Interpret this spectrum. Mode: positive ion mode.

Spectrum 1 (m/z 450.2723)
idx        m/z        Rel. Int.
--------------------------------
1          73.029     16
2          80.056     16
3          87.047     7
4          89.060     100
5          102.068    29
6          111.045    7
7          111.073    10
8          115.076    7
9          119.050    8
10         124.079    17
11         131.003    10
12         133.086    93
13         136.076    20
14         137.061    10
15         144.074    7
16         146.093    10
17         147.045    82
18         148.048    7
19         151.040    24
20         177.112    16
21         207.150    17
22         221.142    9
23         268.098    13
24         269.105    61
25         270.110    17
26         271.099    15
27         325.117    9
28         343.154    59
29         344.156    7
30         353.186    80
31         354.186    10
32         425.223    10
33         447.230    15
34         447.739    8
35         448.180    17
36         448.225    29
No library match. No formula scored well. Fragments with one fitting formula: 137.061 C8H9O2+, 136.076 C8H10NO+, 115.076 C6H11O2+, 89.060 C4H9O2+, 73.029 C3H5O2+. Possible markers: 136.076 (tyrosine immonium), 89.060 (polyethylene glycol unit). tR 2.8 min.
